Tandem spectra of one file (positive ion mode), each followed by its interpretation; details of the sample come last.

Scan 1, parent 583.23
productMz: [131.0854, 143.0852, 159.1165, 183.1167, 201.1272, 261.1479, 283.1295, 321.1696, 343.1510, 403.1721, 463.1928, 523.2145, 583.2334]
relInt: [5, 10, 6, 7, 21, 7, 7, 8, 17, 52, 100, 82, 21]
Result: By mass alone: 159.1165 C12H15+, 143.0852 C11H11+. No formula scored well. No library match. Retention 250 s.

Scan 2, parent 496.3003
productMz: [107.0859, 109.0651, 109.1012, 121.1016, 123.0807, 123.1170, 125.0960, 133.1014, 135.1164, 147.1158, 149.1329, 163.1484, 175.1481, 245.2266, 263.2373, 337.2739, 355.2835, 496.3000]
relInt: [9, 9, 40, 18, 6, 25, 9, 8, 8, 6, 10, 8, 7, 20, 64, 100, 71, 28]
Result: By mass alone: 163.1484 C12H19+, 149.1329 C11H17+, 135.1164 C10H15+, 133.1014 C10H13+, 123.1170 C9H15+, 123.0807 C8H11O+, 121.1016 C9H13+, 109.1012 C8H13+, 109.0651 C7H9O+, 107.0859 C8H11+. No formula scored well. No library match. Retention 254 s.

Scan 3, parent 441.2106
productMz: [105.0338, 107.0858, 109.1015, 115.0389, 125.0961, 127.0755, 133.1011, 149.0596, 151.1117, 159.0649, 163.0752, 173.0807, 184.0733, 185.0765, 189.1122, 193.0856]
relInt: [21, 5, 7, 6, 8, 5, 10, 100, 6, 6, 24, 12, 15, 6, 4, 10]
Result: By mass alone: 151.1117 C10H15O+, 133.1011 C10H13+, 127.0755 C7H11O2+, 125.0961 C8H13O+, 115.0389 C5H7O3+, 109.1015 C8H13+, 107.0858 C8H11+. No formula scored well. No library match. Retention 258 s.

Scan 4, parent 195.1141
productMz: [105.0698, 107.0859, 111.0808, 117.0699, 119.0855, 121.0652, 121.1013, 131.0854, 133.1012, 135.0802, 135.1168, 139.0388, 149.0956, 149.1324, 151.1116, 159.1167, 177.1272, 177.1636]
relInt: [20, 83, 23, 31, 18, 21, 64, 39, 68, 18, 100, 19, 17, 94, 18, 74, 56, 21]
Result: By mass alone: 159.1167 C12H15+, 133.1012 C10H13+, 131.0854 C10H11+, 121.1013 C9H13+, 121.0652 C8H9O+, 119.0855 C9H11+, 117.0699 C9H9+, 111.0808 C7H11O+, 107.0859 C8H11+, 105.0698 C8H9+. No formula scored well. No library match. Retention 239 s.

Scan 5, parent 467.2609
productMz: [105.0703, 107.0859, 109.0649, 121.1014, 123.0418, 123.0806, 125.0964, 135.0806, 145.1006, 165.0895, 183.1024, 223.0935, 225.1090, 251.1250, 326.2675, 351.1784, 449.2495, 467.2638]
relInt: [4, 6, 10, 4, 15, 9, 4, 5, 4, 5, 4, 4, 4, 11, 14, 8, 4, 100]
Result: By mass alone: 145.1006 C11H13+, 135.0806 C9H11O+, 125.0964 C8H13O+, 123.0806 C8H11O+, 121.1014 C9H13+, 109.0649 C7H9O+, 107.0859 C8H11+, 105.0703 C8H9+. No formula scored well. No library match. Retention 234 s.

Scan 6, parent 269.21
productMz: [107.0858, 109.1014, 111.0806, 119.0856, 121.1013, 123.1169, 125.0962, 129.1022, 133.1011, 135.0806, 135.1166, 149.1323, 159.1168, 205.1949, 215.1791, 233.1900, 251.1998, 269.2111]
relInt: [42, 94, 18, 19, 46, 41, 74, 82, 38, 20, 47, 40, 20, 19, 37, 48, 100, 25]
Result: By mass alone: 149.1323 C11H17+, 135.1166 C10H15+, 125.0962 C8H13O+, 123.1169 C9H15+, 121.1013 C9H13+, 111.0806 C7H11O+, 109.1014 C8H13+, 107.0858 C8H11+. No formula scored well. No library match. Retention 253 s.

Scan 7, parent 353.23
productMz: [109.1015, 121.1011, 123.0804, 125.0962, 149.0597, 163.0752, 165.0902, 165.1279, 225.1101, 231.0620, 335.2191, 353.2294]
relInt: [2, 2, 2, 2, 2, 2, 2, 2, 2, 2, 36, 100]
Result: By mass alone: 125.0962 C8H13O+, 123.0804 C8H11O+, 109.1015 C8H13+. No formula scored well. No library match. Retention 257 s.

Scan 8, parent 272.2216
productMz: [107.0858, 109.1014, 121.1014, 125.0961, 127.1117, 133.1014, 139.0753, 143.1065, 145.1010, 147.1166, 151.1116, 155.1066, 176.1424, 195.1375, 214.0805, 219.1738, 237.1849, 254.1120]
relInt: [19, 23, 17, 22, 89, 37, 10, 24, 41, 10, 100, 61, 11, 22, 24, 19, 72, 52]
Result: By mass alone: 155.1066 C9H15O2+, 127.1117 C8H15O+, 125.0961 C8H13O+, 109.1014 C8H13+. No formula scored well. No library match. Retention 252 s.

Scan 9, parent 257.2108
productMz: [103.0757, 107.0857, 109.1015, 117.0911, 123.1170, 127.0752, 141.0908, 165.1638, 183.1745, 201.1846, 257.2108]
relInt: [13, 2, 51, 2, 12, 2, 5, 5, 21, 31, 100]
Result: By mass alone: 165.1638 C12H21+, 123.1170 C9H15+, 109.1015 C8H13+, 103.0757 C5H11O2+. No formula scored well. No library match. Retention 253 s.

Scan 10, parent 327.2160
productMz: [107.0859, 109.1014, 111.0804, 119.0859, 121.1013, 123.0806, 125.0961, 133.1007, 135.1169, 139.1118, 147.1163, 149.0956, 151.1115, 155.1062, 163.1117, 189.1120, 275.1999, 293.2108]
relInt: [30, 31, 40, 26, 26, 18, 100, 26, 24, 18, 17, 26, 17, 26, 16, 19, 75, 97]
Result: By mass alone: 147.1163 C11H15+, 139.1118 C9H15O+, 135.1169 C10H15+, 133.1007 C10H13+, 125.0961 C8H13O+, 123.0806 C8H11O+, 121.1013 C9H13+, 119.0859 C9H11+, 111.0804 C7H11O+, 109.1014 C8H13+, 107.0859 C8H11+. No formula scored well. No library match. Retention 252 s.

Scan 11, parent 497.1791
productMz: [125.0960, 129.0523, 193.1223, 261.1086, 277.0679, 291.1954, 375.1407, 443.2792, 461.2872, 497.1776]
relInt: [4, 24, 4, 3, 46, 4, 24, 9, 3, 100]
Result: No formula scored well. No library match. Retention 282 s.

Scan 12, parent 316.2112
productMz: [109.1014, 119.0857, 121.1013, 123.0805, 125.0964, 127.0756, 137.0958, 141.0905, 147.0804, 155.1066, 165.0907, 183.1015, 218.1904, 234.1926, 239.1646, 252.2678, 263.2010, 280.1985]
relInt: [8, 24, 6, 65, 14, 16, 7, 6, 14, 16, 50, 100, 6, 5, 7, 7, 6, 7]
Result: By mass alone: 127.0756 C7H11O2+, 125.0964 C8H13O+, 123.0805 C8H11O+, 121.1013 C9H13+, 119.0857 C9H11+, 109.1014 C8H13+. No formula scored well. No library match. Retention 256 s.

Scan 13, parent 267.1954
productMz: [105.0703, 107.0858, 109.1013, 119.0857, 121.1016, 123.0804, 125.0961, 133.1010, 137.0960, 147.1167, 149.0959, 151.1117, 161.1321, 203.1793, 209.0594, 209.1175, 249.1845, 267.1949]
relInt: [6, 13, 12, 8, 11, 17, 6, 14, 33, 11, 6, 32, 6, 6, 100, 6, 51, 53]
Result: By mass alone: 161.1321 C12H17+, 147.1167 C11H15+, 133.1010 C10H13+, 125.0961 C8H13O+, 123.0804 C8H11O+, 121.1016 C9H13+, 119.0857 C9H11+, 109.1013 C8H13+, 107.0858 C8H11+, 105.0703 C8H9+. No formula scored well. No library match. Retention 267 s.

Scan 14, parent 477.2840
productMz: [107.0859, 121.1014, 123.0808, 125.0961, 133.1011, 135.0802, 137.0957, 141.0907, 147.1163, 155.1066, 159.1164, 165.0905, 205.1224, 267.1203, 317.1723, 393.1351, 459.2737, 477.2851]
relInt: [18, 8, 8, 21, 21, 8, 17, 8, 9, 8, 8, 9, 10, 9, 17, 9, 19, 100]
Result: By mass alone: 159.1164 C12H15+, 147.1163 C11H15+, 133.1011 C10H13+, 125.0961 C8H13O+, 123.0808 C8H11O+, 121.1014 C9H13+, 107.0859 C8H11+. No formula scored well. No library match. Retention 252 s.

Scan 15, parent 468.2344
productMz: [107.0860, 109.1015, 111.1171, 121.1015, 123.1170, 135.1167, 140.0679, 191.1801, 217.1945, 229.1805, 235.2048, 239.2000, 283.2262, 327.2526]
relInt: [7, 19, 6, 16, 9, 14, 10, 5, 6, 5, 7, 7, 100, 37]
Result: By mass alone: 135.1167 C10H15+, 123.1170 C9H15+, 121.1015 C9H13+, 111.1171 C8H15+, 109.1015 C8H13+, 107.0860 C8H11+. No formula scored well. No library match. Retention 264 s.

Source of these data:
The study covers: Homo sapiens, Felis catus
Acquired on: qExactive
Extract: 70% methanol swab extract
Method: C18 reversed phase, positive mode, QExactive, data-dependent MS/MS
Study: Fermentation Festival Samples GNPS
Tags: Fermentation
